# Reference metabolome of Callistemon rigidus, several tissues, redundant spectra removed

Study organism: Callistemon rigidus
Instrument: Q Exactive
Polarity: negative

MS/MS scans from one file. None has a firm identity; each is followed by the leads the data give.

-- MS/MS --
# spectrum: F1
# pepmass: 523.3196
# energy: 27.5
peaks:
112.9628 Th, 8
145.8569 Th, 7
160.9328 Th, 7
208.9001 Th, 8
269.9456 Th, 7
487.3427 Th, 100 C30H47O5- (loss of HCl)
-> Tentatively Asiatic Acid, CC1CCC2(C(=O)O)CCC3(C)C(=CCC4C5(C)CC(O)C(O)C(C)(CO)C5CCC43C)C2C1C (C30H48O5, [M+Cl]-). Class: Prenol lipids.
Chance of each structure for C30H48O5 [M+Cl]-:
  61% Asiatic Acid, CC1CCC2(C(=O)O)CCC3(C)C(=CCC4C5(C)CC(O)C(O)C(C)(CO)C5CCC43C)C2C1C
  12% euscaphic acid, CC1CCC2(C(=O)O)CCC3(C)C(=CCC4C5(C)CC(O)C(O)C(C)(C)C5CCC43C)C2C1(C)O
  8% bayogenin, CC1(C)CCC2(C(=O)O)CCC3(C)C(=CCC4C5(C)CC(O)C(O)C(C)(CO)C5CCC43C)C2C1
  19% other

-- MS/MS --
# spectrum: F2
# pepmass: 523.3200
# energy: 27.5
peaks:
61.9883 Th, 2
391.9348 Th, 2
443.3498 Th, 3
487.3442 Th, 100 C30H47O5- (loss of HCl)
488.3459 Th, 11
-> Tentatively Asiatic Acid, CC1CCC2(C(=O)O)CCC3(C)C(=CCC4C5(C)CC(O)C(O)C(C)(CO)C5CCC43C)C2C1C (C30H48O5, [M+Cl]-). Class: Prenol lipids.
Chance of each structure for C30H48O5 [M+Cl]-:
  52% Asiatic Acid, CC1CCC2(C(=O)O)CCC3(C)C(=CCC4C5(C)CC(O)C(O)C(C)(CO)C5CCC43C)C2C1C
  17% euscaphic acid, CC1CCC2(C(=O)O)CCC3(C)C(=CCC4C5(C)CC(O)C(O)C(C)(C)C5CCC43C)C2C1(C)O
  8% uncaric acid, CC1CCC2(C(=O)O)CCC3(C)C(=CCC4C5(C)CCC(O)C(C)(C)C5C(O)CC43C)C2C1(C)O
  4% bayogenin, CC1(C)CCC2(C(=O)O)CCC3(C)C(=CCC4C5(C)CC(O)C(O)C(C)(CO)C5CCC43C)C2C1
  19% other

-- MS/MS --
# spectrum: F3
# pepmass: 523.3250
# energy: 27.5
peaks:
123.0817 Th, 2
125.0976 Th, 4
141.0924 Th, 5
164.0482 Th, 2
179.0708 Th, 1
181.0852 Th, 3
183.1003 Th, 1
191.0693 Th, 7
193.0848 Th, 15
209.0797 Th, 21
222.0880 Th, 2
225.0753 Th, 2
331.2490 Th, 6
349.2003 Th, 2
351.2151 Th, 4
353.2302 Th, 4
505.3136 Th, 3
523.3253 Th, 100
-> Low-mass fragments fit 141.0924 C8H13O2-, 125.0976 C8H13O-, 123.0817 C8H11O-.

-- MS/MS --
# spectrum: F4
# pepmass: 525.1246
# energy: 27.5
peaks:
59.0139 Th, 6 C2H3O2-
69.0114 Th, 4
97.0296 Th, 5 C5H5O2-
123.0090 Th, 15
124.0167 Th, 24 C6H4O3-•
125.0246 Th, 58 C6H5O3-
137.0247 Th, 8 C7H5O3-
149.9959 Th, 37
151.0040 Th, 5
153.0563 Th, 4 C8H9O3-
168.0066 Th, 54 C7H4O5-•
169.0143 Th, 10 C7H5O5-
243.0663 Th, 21 C14H11O4-
281.0661 Th, 6 C13H13O7-
311.9914 Th, 6
327.0145 Th, 7
373.1869 Th, 4
525.1233 Th, 100 C23H25O14- precursor
-> Tentatively COc1cc(C(=O)OC2OC(COC(=O)c3cc(O)c(O)c(O)c3)C(O)C(O)C2O)cc(OC)c1OC or a related isomer (C23H26O14, [M-H]-).

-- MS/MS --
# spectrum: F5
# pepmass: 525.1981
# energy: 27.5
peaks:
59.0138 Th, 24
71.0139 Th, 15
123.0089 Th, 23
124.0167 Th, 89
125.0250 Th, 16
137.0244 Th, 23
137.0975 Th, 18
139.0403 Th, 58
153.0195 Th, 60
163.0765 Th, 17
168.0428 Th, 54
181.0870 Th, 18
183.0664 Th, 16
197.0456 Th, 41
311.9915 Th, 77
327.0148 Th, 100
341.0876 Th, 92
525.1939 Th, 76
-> Low-mass fragments fit 139.0403 C7H7O3-, 137.0975 C9H13O-, 125.0250 C6H5O3-, 71.0139 C3H3O2-, 59.0138 C2H3O2-. Ranked ion formulas (unconfirmed): C26H29N4O8- (score 0.10, explains 100%).

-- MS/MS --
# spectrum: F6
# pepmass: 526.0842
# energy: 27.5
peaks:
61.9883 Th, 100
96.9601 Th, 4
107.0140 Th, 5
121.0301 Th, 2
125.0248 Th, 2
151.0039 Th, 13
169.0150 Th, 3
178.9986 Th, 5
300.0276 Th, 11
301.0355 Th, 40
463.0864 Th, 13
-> Ranked ion formulas (unconfirmed): C25H21ClN3O6S- (score 0.12, explains 100%).

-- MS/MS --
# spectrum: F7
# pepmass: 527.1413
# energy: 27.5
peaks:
71.0139 Th, 3 C3H3O2-
107.0141 Th, 8
122.0375 Th, 2
123.0090 Th, 9
125.0246 Th, 46 C6H5O3-
137.0244 Th, 2 C7H5O3-
139.0042 Th, 4
140.0117 Th, 3
150.0325 Th, 14 C8H6O3-•
151.0040 Th, 7
151.0401 Th, 4 C8H7O3-
165.0559 Th, 15 C9H9O3-
168.0065 Th, 3
169.0144 Th, 60 C7H5O5-
300.9999 Th, 4
313.0569 Th, 22 C13H13O9-
327.0741 Th, 2
527.1411 Th, 100 C23H27O14- precursor
-> Tentatively COc1cc(C(O)C(CO)OC2OC(COC(=O)c3cc(O)c(O)c(O)c3)C(O)C(O)C2O)ccc1O or a related isomer (C23H28O14, [M-H]-).

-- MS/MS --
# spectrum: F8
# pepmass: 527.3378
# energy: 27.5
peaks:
84.0854 Th, 2
88.0319 Th, 2 C7H4-•
116.9291 Th, 2
169.8736 Th, 2
453.3391 Th, 5 C30H45O3- (loss of C2H2O3)
469.3346 Th, 7 C30H45O4- (loss of C2H2O2)
500.3591 Th, 2
527.3404 Th, 100 C32H47O6- precursor
-> Best ion formula, uncertain: C32H47O6-.

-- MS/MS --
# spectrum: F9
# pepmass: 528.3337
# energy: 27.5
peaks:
57.0347 Th, 4 C3H5O-
59.0076 Th, 3
59.0139 Th, 17 C2H3O2-
61.9884 Th, 10
88.0042 Th, 4 C2H2NO3-
97.0658 Th, 5 C6H9O-
125.0973 Th, 3 C8H13O-
181.1164 Th, 3
232.7325 Th, 3
343.2152 Th, 6 C21H29NO3-•
422.3142 Th, 4
439.3215 Th, 19 C29H43O3- (loss of C2H3NO3)
482.3368 Th, 9
485.3318 Th, 4
528.3365 Th, 100 C31H46NO6- precursor
-> Best ion formula, uncertain: C31H46NO6-.

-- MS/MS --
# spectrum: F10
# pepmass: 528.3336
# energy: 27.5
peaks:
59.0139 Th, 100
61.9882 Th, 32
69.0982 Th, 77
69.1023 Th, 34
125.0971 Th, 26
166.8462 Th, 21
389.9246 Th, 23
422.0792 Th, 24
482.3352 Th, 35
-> Low-mass fragments fit 125.0971 C8H13O-, 59.0139 C2H3O2-.

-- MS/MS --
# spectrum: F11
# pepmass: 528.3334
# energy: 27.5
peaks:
50.0298 Th, 45
59.0136 Th, 58 C2H3O2-
61.9882 Th, 100
65.9590 Th, 44
-> Best ion formula, uncertain: C31H46NO6-.

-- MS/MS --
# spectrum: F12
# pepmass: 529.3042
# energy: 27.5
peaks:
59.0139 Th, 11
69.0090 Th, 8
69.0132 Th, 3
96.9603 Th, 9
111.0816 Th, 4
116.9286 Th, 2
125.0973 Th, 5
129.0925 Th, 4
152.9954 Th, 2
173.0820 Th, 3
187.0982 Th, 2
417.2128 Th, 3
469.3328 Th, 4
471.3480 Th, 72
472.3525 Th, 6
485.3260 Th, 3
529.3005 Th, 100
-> Low-mass fragments fit 125.0973 C8H13O-, 111.0816 C7H11O-, 69.0090 C2HN2O-, 59.0139 C2H3O2-.

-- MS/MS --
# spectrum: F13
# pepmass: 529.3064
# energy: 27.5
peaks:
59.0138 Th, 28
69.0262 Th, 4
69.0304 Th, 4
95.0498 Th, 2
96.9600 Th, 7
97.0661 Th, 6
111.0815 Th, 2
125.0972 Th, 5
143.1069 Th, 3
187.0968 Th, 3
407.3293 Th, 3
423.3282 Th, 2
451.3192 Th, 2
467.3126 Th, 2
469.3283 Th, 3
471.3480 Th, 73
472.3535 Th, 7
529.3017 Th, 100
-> Low-mass fragments fit 125.0972 C8H13O-, 97.0661 C6H9O-, 59.0138 C2H3O2-.

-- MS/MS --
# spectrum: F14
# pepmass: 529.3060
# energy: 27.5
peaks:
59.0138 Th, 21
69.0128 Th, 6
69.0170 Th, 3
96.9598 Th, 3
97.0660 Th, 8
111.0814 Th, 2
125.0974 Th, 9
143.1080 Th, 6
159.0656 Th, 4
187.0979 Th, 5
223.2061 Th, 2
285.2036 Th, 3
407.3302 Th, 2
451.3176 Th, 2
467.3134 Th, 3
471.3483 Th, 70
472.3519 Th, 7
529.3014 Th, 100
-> Low-mass fragments fit 143.1080 C8H15O2-, 125.0974 C8H13O-, 97.0660 C6H9O-, 59.0138 C2H3O2-.

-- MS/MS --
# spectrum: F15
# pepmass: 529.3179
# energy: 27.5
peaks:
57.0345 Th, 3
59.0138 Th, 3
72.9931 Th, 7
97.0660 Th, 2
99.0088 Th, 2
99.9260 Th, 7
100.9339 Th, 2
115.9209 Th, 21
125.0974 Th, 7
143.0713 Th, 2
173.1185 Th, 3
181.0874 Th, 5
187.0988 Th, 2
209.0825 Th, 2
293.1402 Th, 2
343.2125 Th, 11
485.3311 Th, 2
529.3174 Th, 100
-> Low-mass fragments fit 173.1185 C9H17O3-, 143.0713 C7H11O3-, 125.0974 C8H13O-, 99.0088 C4H3O3-, 97.0660 C6H9O-, 72.9931 C2HO3-, 59.0138 C2H3O2-, 57.0345 C3H5O-.

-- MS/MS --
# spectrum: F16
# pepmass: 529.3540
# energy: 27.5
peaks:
59.0138 Th, 2 C2H3O2-
72.9931 Th, 2 C2HO3-
155.0467 Th, 1
249.0609 Th, 1
279.2332 Th, 3 C18H31O2-
343.1835 Th, 1
437.3425 Th, 9 C30H45O2- (loss of C2H4O4)
438.3471 Th, 1
455.3530 Th, 2 C30H47O3- (loss of C2H2O3)
529.3546 Th, 100 C32H49O6- precursor
-> Best ion formula, uncertain: C32H49O6-.

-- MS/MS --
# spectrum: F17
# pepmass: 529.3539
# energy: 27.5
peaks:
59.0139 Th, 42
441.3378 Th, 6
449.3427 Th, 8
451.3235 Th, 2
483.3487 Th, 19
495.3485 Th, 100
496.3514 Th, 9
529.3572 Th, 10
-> Composition C32H49O6-; not identified further.

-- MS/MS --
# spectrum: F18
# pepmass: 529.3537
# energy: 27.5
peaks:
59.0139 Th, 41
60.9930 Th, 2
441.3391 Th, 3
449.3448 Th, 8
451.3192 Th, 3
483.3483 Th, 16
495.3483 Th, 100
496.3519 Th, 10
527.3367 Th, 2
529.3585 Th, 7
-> Composition C32H49O6-; not identified further.

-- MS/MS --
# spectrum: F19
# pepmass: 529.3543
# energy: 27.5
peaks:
59.0139 Th, 7 C2H3O2-
97.0660 Th, 3 C6H9O-
113.0973 Th, 5 C7H13O-
125.0974 Th, 15 C8H13O-
169.0511 Th, 3 C8H9O4-
181.0872 Th, 32 C10H13O3-
183.0665 Th, 3 C9H11O4-
187.0977 Th, 7 C9H15O4-
209.0819 Th, 8 C11H13O4-
223.0977 Th, 5 C12H15O4-
225.0771 Th, 7 C11H13O5-
293.1029 Th, 9 C15H17O6-
331.2498 Th, 4 C18H35O5-
453.3383 Th, 14 C30H45O3- (loss of C2H4O3)
483.3332 Th, 4
501.3433 Th, 15
511.2148 Th, 6
529.3567 Th, 100 C32H49O6- precursor
-> Best ion formula, uncertain: C32H49O6-.

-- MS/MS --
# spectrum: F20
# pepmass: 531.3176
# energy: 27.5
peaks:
57.0344 Th, 8 C3H5O-
59.0137 Th, 20 C2H3O2-
71.0139 Th, 20 C3H3O2-
75.0088 Th, 19 C2H3O3-
85.0295 Th, 20 C4H5O2-
87.0453 Th, 10 C4H7O2-
99.0090 Th, 12 C4H3O3-
113.0245 Th, 35 C5H5O3-
181.0876 Th, 14 C10H13O3-
207.0664 Th, 31 C11H11O4-
209.0821 Th, 16 C11H13O4-
221.0829 Th, 8 C12H13O4-
223.0978 Th, 9 C12H15O4-
225.0769 Th, 11 C11H13O5-
267.0716 Th, 10 C9H15O9-
281.2488 Th, 75 C18H33O2-
295.1183 Th, 24
531.3193 Th, 100 C27H47O10- precursor
-> Ion C27H47O10-, likely [M-H]- of C27H48O10; structure open.
Chance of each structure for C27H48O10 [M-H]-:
  8% CCCCCCCCC=CCCCCCCCC(=O)OCC(O)COC1OC(C(=O)O)C(O)C(O)C1O (in silico)
  5% CCCCCCCCC=CCCCCCCCC(=O)OCC(CO)OC1OC(C(=O)O)C(O)C(O)C1O (in silico)
  4% CCCCCCCCC=CCCCCCCCC(=O)OC(CO)COC1OC(C(=O)O)C(O)C(O)C1O (in silico)
  83% other

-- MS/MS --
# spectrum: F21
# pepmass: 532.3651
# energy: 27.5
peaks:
57.0345 Th, 12 C3H5O-
59.0139 Th, 100 C2H3O2-
61.9883 Th, 87
71.8922 Th, 9
75.0089 Th, 14 C2H3O3-
-> Best ion formula, uncertain: C31H50NO6-.

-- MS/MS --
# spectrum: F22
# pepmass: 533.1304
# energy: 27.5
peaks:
59.0138 Th, 14 C2H3O2-
71.0139 Th, 6 C3H3O2-
73.0295 Th, 3
89.0247 Th, 4
96.9602 Th, 22
101.0245 Th, 6 C4H5O3-
107.0140 Th, 25
124.0164 Th, 4
125.0246 Th, 69 C6H5O3-
169.0144 Th, 100 C7H5O5-
217.0514 Th, 4 C12H9O4-
218.0585 Th, 8
233.0818 Th, 21 C13H13O4-
261.0769 Th, 49 C14H13O5-
273.0768 Th, 6 C15H13O5-
291.0874 Th, 13 C15H15O6-
381.1192 Th, 73 C18H21O9-
382.1235 Th, 5
-> Tentatively CC(C)c1cc(=O)c2c(O)cc(O)c(C3OC(CO)C(O)C(O)C3OC(=O)c3cc(O)c(O)c(O)c3)c2o1 or a related isomer (C25H26O13, [M-H]-).

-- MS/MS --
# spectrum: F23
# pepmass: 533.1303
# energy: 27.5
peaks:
59.0138 Th, 6 C2H3O2-
71.0139 Th, 9 C3H3O2-
73.0295 Th, 3
85.0296 Th, 3
89.0247 Th, 3
101.0246 Th, 7 C4H5O3-
107.0140 Th, 25
113.0246 Th, 3
125.0246 Th, 62 C6H5O3-
161.0455 Th, 4 C6H9O5-
169.0144 Th, 100 C7H5O5-
170.0175 Th, 2
218.0586 Th, 6
233.0821 Th, 22 C13H13O4-
261.0769 Th, 37 C14H13O5-
371.2074 Th, 6
381.1192 Th, 40 C18H21O9-
382.1223 Th, 3
-> Tentatively CC(C)c1cc(=O)c2c(O)cc(O)c(C3OC(CO)C(O)C(O)C3OC(=O)c3cc(O)c(O)c(O)c3)c2o1 or a related isomer (C25H26O13, [M-H]-). Class: Organooxygen compounds.

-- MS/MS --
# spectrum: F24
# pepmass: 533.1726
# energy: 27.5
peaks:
85.0296 Th, 9 C4H5O2-
87.0088 Th, 2
93.0349 Th, 2
191.0564 Th, 100 C7H11O6-
-> Best ion formula, uncertain: C19H33O17-.

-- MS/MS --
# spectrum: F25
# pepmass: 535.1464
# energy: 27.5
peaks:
59.0139 Th, 100 C2H3O2-
71.0139 Th, 54 C3H3O2-
73.0295 Th, 25 C3H5O2-
85.0296 Th, 17 C4H5O2-
89.0245 Th, 44 C3H5O3-
101.0246 Th, 37 C4H5O3-
113.0246 Th, 23 C5H5O3-
119.0353 Th, 23 C4H7O4-
125.0245 Th, 20 C6H5O3-
137.0246 Th, 33 C7H5O3-
167.0352 Th, 21 C8H7O4-
169.0144 Th, 18 C7H5O5-
207.1033 Th, 13 C12H15O3-
253.1082 Th, 53 C13H17O5-
298.0486 Th, 69 C16H10O6-•
313.0721 Th, 89 C17H13O6-
373.1282 Th, 28
373.2605 Th, 25
-> Best ion formula, uncertain: C25H27O13-.
